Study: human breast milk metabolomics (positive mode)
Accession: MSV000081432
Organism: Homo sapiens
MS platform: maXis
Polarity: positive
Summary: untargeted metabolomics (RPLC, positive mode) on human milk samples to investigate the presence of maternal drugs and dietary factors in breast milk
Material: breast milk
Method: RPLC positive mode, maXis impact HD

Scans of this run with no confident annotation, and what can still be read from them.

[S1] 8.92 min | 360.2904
(91.0551,220) C7H7+
(93.0721,287)
(104.9501,180)
(105.0701,549) C8H9+
(107.0861,391) C8H11+
(117.0699,542) C9H9+
(119.0851,757) C9H11+
(121.1011,531) C9H13+
(129.0733,316) C7H13S+
(131.0857,999) C10H11+
(133.1013,410) C10H13+
(141.0681,191)
(145.0677,208) C7H13OS+
(145.1015,433) C11H13+
(147.0793,169)
(147.1182,347) C11H15+
(149.0243,279)
(149.0960,230) C10H13O+
(157.1020,294)
(158.9981,167)
(159.1170,479) C12H15+
(169.1008,529)
(171.1173,187)
(173.1353,208) C10H21S+
(175.1493,191) C13H19+
(183.1136,219)
(195.1141,173)
(199.1482,178)
Annotation: Tentative composition C20H42NO2S+. The call may need more than this one scan.

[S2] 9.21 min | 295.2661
(81.0710,244) C6H9+
(85.0666,251) C5H9O+
(91.0539,560) C7H7+
(92.0586,267)
(93.0699,624) C7H9+
(95.0855,999) C7H11+
(97.0654,631) C6H9O+
(97.1015,331) C7H13+
(105.0710,622) C8H9+
(107.0865,478) C8H11+
(108.0888,222)
(109.1026,807) C8H13+
(111.0833,261)
(119.0863,457) C9H11+
(121.1016,363) C9H13+
(123.1175,357) C9H15+
(133.1029,798) C10H13+
(135.1186,443) C10H15+
(147.1187,571) C11H15+
(161.1347,507)
(163.1482,348) C12H19+
(165.1297,290)
(175.1529,375)
(181.1649,226)
(203.1830,279)
(219.2140,244)
(245.2290,670) C18H29+ (loss of CH6O2)
(263.2354,315) C18H31O+ (loss of CH4O)
Annotation: C19H35O2+; most likely C19H34O2 as [M+H]+. No structure assigned. Likely class: Fatty Acyls. This scan alone may not settle the call.

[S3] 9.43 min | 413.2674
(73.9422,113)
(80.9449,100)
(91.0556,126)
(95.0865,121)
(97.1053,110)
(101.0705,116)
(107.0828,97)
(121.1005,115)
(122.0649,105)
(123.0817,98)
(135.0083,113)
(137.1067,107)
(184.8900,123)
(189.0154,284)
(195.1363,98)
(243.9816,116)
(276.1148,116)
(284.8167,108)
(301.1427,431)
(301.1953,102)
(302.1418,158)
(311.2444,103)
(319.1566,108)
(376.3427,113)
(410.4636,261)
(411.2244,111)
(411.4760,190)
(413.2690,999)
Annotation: Tentative composition C24H38NaO4+.
